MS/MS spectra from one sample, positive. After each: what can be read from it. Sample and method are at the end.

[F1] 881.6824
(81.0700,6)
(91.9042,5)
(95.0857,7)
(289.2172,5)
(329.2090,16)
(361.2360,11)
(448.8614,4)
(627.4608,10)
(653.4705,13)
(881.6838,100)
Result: Ion formula probably C53H94NaO8+. RT = 12.8 min.
Assigned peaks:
- 81.0700 C6H9+
- 95.0857 C7H11+
- 289.2172 C19H29O2+
- 329.2090 C19H30NaO3+
- 361.2360 C20H34NaO4+
- 881.6838 precursor

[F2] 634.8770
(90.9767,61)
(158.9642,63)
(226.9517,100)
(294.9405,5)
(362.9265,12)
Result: Reads as inorganic or metal-containing ion. Estimated probability 0.80. RT = 13.7 min

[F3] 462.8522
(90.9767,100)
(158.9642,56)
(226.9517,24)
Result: Reads as salt cluster ion (C4H8O10Cl2Na6K+). Estimated probability 0.87. RT = 13.7 min

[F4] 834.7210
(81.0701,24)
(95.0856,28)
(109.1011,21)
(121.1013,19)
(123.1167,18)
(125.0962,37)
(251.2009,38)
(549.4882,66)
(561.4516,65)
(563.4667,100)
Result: Ion formula probably C51H96NO7+. RT = 12.8 min.
Assigned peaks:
- 81.0701 C6H9+
- 95.0856 C7H11+
- 109.1011 C8H13+
- 121.1013 C9H13+
- 123.1167 C9H15+
- 125.0962 C8H13O+
- 251.2009 C16H27O2+
- 549.4882 C35H65O4+
- 561.4516 C35H61O5+
- 563.4667 C35H63O5+

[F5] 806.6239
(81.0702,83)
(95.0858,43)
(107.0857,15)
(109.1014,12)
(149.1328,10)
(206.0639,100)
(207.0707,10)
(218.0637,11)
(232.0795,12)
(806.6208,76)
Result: Low-mass fragments fit 149.1328 C11H17+, 109.1014 C8H13+, 107.0857 C8H11+, 95.0858 C7H11+, 81.0702 C6H9+. Formula: undetermined. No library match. RT = 13.2 min

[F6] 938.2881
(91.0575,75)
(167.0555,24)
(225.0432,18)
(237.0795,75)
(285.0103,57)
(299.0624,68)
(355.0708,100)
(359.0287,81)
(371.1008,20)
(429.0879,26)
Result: Reads as siloxane background ion. Estimated probability 0.95. RT = 13.1 min

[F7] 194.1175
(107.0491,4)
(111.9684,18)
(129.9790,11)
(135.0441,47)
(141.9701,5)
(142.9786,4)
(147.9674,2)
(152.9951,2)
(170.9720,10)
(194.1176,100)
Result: Ion formula probably C11H16NO2+. This spectrum alone may not be enough to confirm it. Estimated probability 0.65. RT = 13.9 min.
Assigned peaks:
- 107.0491 C7H7O+ (loss of C4H9NO)
- 135.0441 C8H7O2+ (loss of C3H9N)
- 194.1176 precursor

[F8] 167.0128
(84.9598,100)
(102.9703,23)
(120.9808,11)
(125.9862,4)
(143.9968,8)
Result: Reads as inorganic or metal-containing ion. Estimated probability 0.80. RT = 13.9 min

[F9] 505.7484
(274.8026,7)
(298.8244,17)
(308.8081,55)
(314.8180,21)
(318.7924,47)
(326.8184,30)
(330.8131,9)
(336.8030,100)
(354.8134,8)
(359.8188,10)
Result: Reads as inorganic or metal-containing ion. Estimated probability 0.80. RT = 13.8 min

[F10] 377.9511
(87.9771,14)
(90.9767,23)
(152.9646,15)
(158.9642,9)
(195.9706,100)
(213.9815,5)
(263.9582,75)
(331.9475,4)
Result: Reads as inorganic or metal-containing ion. Estimated probability 0.80. RT = 13.7 min

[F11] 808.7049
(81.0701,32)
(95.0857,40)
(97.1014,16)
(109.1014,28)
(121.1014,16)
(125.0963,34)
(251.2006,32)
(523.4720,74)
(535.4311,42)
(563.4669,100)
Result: Low-mass fragments fit 125.0963 C8H13O+, 121.1014 C9H13+, 109.1014 C8H13+, 97.1014 C7H13+, 95.0857 C7H11+, 81.0701 C6H9+. Formula: undetermined. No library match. RT = 12.8 min

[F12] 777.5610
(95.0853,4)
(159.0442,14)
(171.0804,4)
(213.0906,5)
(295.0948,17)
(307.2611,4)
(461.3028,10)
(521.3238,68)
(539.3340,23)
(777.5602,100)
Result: Low-mass fragments fit 95.0853 C7H11+. Formula: undetermined. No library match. RT = 12.9 min

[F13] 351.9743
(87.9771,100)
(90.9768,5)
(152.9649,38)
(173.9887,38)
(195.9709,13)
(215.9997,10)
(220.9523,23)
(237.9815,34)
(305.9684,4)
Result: Reads as inorganic or metal-containing ion. Estimated probability 0.80. RT = 13.5 min

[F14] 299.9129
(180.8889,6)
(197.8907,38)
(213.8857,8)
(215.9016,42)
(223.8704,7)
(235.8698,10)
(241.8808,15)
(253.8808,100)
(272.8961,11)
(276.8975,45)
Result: Reads as inorganic or metal-containing ion. Estimated probability 0.80. RT = 13.9 min

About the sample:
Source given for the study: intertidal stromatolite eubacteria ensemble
Acquired on: Q Exactive
Preparation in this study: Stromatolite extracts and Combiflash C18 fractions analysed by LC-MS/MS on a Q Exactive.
Sample metadata: setting: intertidal pool
Project: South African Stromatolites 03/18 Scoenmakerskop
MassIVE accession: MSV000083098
